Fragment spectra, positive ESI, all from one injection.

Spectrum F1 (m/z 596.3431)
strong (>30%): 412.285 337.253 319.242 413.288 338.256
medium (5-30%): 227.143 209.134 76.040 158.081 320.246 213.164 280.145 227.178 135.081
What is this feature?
By mass alone: 135.081 C9H11O+, 76.040 C2H6NO2+. Retention 457 s.

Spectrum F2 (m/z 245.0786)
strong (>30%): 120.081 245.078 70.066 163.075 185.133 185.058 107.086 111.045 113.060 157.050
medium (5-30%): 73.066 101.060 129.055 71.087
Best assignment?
Mass differences fit C2H4O2 to 185.058. By mass alone: 129.055 C6H9O3+, 113.060 C6H9O2+, 111.045 C6H7O2+, 107.086 C8H11+, 101.060 C5H9O2+, 73.066 C4H9O+, 71.087 C5H11+. Retention 465 s.

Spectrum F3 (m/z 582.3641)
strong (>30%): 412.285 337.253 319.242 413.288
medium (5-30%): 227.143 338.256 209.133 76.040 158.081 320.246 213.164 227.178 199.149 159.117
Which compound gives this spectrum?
By mass alone: 159.117 C12H15+, 76.040 C2H6NO2+. Retention 459 s.

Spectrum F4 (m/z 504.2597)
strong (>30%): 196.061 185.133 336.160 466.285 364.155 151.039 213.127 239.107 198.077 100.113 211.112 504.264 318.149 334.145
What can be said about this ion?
By mass alone: 100.113 C6H14N+. Retention 464 s.

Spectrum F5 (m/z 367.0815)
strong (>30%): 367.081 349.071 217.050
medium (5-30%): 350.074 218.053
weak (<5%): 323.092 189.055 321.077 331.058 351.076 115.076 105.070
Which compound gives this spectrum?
Formula candidates: C20H15O7+, score 0.86. Under C20H15O7+: peaks explained: 349.071 C20H13O6+, 323.092 C19H15O5+, 217.050 C12H9O4+. Retention 458 s.

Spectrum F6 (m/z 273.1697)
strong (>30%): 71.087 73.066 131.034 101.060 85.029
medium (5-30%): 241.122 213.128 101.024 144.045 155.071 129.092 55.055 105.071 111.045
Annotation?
Best ion formula, uncertain: C14H25O5+. (p = 0.53). Retention 465 s.
Fragment ions: 55.055 C4H7+ | 71.087 C5H11+ | 73.066 C4H9O+ | 85.029 C4H5O2+ | 101.024 C4H5O3+ | 101.060 C5H9O2+ | 105.071 C8H9+ | 111.045 C6H7O2+ | 129.092 C7H13O2+ | 131.034 C5H7O4+ | 155.071 C8H11O3+

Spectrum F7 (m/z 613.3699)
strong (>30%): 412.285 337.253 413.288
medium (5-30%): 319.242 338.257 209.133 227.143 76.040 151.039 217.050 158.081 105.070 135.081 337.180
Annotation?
Formula candidates: C31H53N2O10+, score 0.18. By mass alone: 135.081 C9H11O+, 105.070 C8H9+, 76.040 C2H6NO2+. Retention 466 s.

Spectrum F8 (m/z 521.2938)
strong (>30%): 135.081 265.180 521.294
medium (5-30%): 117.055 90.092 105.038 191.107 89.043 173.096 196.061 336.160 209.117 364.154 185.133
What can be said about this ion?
By mass alone: 135.081 C9H11O+, 117.055 C5H9O3+, 90.092 C4H12NO+. Retention 456 s.

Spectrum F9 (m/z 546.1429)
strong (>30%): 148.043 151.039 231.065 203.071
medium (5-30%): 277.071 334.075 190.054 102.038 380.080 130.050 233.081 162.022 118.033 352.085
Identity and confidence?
Best ion formula, uncertain: C26H28NO10S+. (p = 0.61). Retention 452 s.
Fragment ions: 102.038 C4H8NS+ | 118.033 C4H8NOS+ | 130.050 C5H8NO3+ | 148.043 C5H10NO2S+ | 151.039 C8H7O3+ | 162.022 C5H8NO3S+ | 190.054 C7H12NO3S+ | 203.071 C12H11O3+ | 231.065 C13H11O4+ | 233.081 C13H13O4+ | 277.071 C14H13O6+ | 334.075 C16H16NO5S+ | 352.085 C16H18NO6S+ | 380.080 C17H18NO7S+

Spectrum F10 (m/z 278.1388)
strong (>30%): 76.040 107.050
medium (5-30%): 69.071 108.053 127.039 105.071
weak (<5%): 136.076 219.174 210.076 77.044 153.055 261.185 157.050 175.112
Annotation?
Tentatively CC(C)=CCOc1ccc(CC(=O)NCC(=O)O)cc1 (C15H19NO4, [M+H]+). Class: Carboxylic acids and derivatives. (p = 0.57). Retention 458 s.
Structure candidates for C15H19NO4 [M+H]+, most likely first: CC(C)=CCOc1ccc(CC(=O)NCC(=O)O)cc1 57% | not listed 43%
Fragment ions: 69.071 C5H9+ | 76.040 C2H6NO2+ | 105.071 C8H9+ | 107.050 C7H7O+ | 127.039 C6H7O3+ | 136.076 C8H10NO+

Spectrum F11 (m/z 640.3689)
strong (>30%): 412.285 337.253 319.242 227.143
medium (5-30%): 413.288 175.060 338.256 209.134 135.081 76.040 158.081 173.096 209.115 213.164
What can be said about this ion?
C33H54NO11+; most likely C33H53NO11 as [M+H]+. No structure assigned. (p = 0.77). Retention 455 s.
Fragment ions: 76.040 C2H6NO2+ | 135.081 C9H11O+ | 158.081 C7H12NO3+ | 173.096 C12H13O+ | 175.060 C7H11O5+ | 213.164 C16H21+ | 227.143 C16H19O+ | 319.242 C24H31+ | 337.253 C24H33O+ | 412.285 C26H38NO3+

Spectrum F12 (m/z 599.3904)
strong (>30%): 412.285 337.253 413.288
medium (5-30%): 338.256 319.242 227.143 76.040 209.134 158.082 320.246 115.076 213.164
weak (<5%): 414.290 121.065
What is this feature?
By mass alone: 158.082 C7H12NO3+, 115.076 C6H11O2+, 76.040 C2H6NO2+. Retention 461 s.

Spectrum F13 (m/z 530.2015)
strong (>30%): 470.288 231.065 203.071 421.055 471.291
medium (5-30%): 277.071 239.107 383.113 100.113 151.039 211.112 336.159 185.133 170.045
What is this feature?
Best ion formula, uncertain: C27H32NO10+. (p = 0.87). Retention 454 s.
Structure candidates for C27H31NO10 [M+H]+, most likely first: Discontinued, see D194505, COc1cccc2c1C(=O)c1c(O)c3c(c(O)c1C2=O)CC(O)(C(C)O)CC3OC1CC(N)C(O)C(C)O1 46% | not listed 54%
Fragment ions: 100.113 C6H14N+ | 151.039 C8H7O3+ | 170.045 C7H8NO4+ | 185.133 C14H17+ | 203.071 C12H11O3+ | 211.112 C15H15O+ | 231.065 C13H11O4+ | 239.107 C16H15O2+ | 277.071 C14H13O6+ | 336.159 C21H22NO3+ | 383.113 C21H19O7+

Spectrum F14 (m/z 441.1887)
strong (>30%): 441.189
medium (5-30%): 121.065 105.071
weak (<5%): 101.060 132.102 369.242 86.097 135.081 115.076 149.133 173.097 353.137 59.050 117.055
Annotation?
By mass alone: 149.133 C11H17+, 135.081 C9H11O+, 132.102 C6H14NO2+, 121.065 C8H9O+, 117.055 C5H9O3+, 115.076 C6H11O2+, 105.071 C8H9+, 101.060 C5H9O2+, 86.097 C5H12N+. Retention 462 s.

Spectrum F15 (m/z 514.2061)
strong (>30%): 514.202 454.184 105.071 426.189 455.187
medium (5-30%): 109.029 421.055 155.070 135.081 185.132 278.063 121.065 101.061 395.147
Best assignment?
Formula candidates: C20H37NO12P+, score 0.50. Under C20H37NO12P+: peaks explained: 454.184 C18H33NO10P+, 426.189 C17H33NO9P+, 395.147 C16H28O9P+, 278.063 C6H17NO9P+, 185.132 C14H17+, 155.070 C8H11O3+, 135.081 C9H11O+, 121.065 C8H9O+, 109.029 C6H5O2+, 105.071 C8H9+, 101.061 C5H9O2+. Retention 466 s.

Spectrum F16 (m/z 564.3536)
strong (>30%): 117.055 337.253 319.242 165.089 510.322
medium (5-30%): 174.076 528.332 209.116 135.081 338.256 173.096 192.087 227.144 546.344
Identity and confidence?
Mass differences fit H2O to 546.344. By mass alone: 135.081 C9H11O+, 117.055 C5H9O3+. Retention 465 s.

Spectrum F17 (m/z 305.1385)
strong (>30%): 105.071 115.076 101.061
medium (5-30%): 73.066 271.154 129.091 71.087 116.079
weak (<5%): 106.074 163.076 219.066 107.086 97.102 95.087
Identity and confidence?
Best ion formula, uncertain: C17H21O5+. (p = 0.77). Retention 463 s.
Fragment ions: 71.087 C5H11+ | 73.066 C4H9O+ | 101.061 C5H9O2+ | 105.071 C8H9+ | 115.076 C6H11O2+ | 129.091 C7H13O2+ | 163.076 C10H11O2+

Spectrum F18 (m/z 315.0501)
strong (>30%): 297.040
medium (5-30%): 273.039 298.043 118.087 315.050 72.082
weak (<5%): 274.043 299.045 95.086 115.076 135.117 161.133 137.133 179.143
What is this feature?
Mass differences fit H2O to 297.040. By mass alone: 118.087 C5H12NO2+, 72.082 C4H10N+. Retention 462 s.

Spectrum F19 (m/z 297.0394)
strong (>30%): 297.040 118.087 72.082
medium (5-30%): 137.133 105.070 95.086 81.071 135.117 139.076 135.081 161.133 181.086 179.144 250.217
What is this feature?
By mass alone: 118.087 C5H12NO2+, 95.086 C7H11+, 81.071 C6H9+, 72.082 C4H10N+. Retention 462 s.

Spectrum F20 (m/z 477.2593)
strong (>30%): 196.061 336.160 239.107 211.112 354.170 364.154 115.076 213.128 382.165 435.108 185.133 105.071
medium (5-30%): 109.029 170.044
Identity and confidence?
By mass alone: 115.076 C6H11O2+, 109.029 C6H5O2+, 105.071 C8H9+. Retention 454 s.

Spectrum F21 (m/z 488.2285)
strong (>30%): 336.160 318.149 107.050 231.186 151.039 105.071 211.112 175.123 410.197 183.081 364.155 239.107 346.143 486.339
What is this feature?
Best ion formula, uncertain: C26H34NO8+. This ion alone may not settle the call. (p = 0.70). Retention 464 s.
Fragment ions: 105.071 C8H9+ | 107.050 C7H7O+ | 151.039 C8H7O3+ | 183.081 C13H11O+ | 211.112 C15H15O+ | 239.107 C16H15O2+ | 336.160 C21H22NO3+ | 346.143 C19H22O6+• | 410.197 C24H28NO5+ (C2H6O3 lost)

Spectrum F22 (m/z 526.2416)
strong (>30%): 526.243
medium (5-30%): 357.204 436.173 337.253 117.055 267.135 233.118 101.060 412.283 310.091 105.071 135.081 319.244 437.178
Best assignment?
By mass alone: 117.055 C5H9O3+, 105.071 C8H9+, 101.060 C5H9O2+. Retention 465 s.

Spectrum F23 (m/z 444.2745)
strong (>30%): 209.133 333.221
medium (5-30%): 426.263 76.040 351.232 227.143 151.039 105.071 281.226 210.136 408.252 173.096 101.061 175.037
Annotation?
Best ion formula, uncertain: C26H38NO5+. Class: Steroids and steroid derivatives. (p = 0.77). Retention 455 s.
Fragment ions: 76.040 C2H6NO2+ | 101.061 C5H9O2+ | 105.071 C8H9+ | 151.039 C8H7O3+ | 173.096 C12H13O+ | 209.133 C16H17+ | 227.143 C16H19O+ | 281.226 C21H29+ | 333.221 C24H29O+ | 351.232 C24H31O2+ (C2H7NO3 lost)

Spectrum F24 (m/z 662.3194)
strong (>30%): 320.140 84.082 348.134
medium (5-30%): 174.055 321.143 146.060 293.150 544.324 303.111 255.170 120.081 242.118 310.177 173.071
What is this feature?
Best ion formula, uncertain: C35H44N5O8+. (p = 0.79). Retention 458 s.
Fragment ions: 84.082 C5H10N+ | 120.081 C8H10N+ | 146.060 C9H8NO+ | 173.071 C10H9N2O+ | 174.055 C10H8NO2+ | 242.118 C15H16NO2+ | 293.150 C15H21N2O4+ | 310.177 C15H24N3O4+ | 320.140 C19H18N3O2+ | 348.134 C20H18N3O3+

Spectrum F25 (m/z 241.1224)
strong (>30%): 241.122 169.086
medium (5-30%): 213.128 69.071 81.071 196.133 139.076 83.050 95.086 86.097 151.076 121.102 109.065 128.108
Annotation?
Mass differences fit CO to 213.128. By mass alone: 121.102 C9H13+, 109.065 C7H9O+, 95.086 C7H11+, 86.097 C5H12N+, 83.050 C5H7O+, 81.071 C6H9+, 69.071 C5H9+. Retention 460 s.

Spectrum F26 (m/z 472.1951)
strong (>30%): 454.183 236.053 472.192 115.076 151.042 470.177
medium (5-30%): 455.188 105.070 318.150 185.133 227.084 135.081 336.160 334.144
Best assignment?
Best ion formula, uncertain: C25H30NO8+. A better scan would help confirm this. (p = 0.61). Retention 460 s.
Fragment ions: 105.070 C8H9+ | 115.076 C6H11O2+ | 135.081 C9H11O+ | 185.133 C14H17+ | 318.150 C21H20NO2+ | 334.144 C21H20NO3+ | 336.160 C21H22NO3+

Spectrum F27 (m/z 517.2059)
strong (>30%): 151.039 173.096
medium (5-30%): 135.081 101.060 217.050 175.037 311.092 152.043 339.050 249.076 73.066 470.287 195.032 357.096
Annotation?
C27H33O10+; most likely C27H32O10 as [M+H]+. No structure assigned. (p = 0.75). Retention 456 s.
Fragment ions: 73.066 C4H9O+ | 101.060 C5H9O2+ | 135.081 C9H11O+ | 151.039 C8H7O3+ | 173.096 C12H13O+ | 217.050 C12H9O4+ | 249.076 C13H13O5+ | 311.092 C18H15O5+

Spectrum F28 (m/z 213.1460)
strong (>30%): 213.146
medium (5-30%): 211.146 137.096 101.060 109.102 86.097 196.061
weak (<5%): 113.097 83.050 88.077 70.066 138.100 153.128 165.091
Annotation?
By mass alone: 137.096 C9H13O+. Retention 462 s.

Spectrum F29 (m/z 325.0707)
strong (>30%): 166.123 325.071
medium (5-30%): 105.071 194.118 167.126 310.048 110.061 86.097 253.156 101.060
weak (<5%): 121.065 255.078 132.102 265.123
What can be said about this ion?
Best ion formula, uncertain: C18H13O6+. This ion alone may not settle the call. Much of the strong signal is not assigned to this ion. Retention 464 s.

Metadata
Source: Fusarium fujikuroi
Acquired on: Q Exactive
This injection: medium: low-nitrogen ICI medium (6 mM NH4NO3); treatment: unconditioned medium control; material: culture extract
Title: Fusarium
Tags: Co-Culture 10% ICI 100% ICI
Accession: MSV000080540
